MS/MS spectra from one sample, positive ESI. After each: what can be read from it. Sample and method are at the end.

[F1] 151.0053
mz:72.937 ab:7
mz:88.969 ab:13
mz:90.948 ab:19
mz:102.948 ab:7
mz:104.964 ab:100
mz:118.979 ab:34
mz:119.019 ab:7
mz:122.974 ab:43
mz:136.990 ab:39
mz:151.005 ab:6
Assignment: Reads as inorganic or metal-containing ion. Confidence 0.80. Eluted at 16.4 min.

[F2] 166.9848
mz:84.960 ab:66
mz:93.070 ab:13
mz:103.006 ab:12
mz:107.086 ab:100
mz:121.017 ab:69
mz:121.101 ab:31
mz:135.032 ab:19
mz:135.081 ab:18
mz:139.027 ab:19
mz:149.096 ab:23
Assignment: Not annotated. Eluted at 16.4 min.

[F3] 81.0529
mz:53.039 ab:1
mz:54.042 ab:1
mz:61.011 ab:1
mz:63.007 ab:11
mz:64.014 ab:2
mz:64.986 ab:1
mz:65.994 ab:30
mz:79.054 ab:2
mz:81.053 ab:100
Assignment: Best ion formula, uncertain: C5H6N+. The selected precursor is its M+1 isotope peak. Eluted at 16.3 min.

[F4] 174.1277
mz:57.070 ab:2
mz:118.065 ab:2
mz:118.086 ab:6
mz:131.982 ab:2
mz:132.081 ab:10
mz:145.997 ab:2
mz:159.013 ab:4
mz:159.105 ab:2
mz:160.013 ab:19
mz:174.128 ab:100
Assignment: Neutral losses: C3H6 to 132.081. Composition C12H16N+; not identified further. Eluted at 16.4 min.

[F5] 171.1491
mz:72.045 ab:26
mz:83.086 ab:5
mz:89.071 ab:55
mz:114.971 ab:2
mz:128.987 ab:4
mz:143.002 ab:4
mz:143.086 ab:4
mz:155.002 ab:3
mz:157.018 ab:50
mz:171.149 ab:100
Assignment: [M+H]+ of C9H18N2O; best candidate, uncertain: 3-Cyclohexyl-1,1-dimethylurea, CN(C)C(=O)NC1CCCCC1. Confidence 0.53. Eluted at 16.4 min.
Ranked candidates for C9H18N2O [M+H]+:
  3-Cyclohexyl-1,1-dimethylurea, CN(C)C(=O)NC1CCCCC1 (53%)
  something else (47%)

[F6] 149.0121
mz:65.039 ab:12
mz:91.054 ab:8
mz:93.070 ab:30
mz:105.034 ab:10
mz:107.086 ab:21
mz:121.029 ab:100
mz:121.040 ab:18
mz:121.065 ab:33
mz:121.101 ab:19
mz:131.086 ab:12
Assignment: Unknown. Eluted at 16.4 min.

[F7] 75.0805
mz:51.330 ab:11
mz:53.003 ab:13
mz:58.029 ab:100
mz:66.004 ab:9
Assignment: C4H11O+; most likely C4H10O as [M+H]+. No structure assigned. Eluted at 16.4 min.

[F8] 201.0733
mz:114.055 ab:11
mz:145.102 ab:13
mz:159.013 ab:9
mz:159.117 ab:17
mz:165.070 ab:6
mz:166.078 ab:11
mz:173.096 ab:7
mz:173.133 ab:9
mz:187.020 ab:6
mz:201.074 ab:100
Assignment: No confident match or formula. Eluted at 16.4 min.

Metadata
MS platform: Q Exactive HF
Extract: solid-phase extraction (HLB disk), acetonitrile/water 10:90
Method: LC-HRMS Q Exactive HF, positive mode
Setting: river, Luxembourg monitoring
Material: river surface water
Dataset: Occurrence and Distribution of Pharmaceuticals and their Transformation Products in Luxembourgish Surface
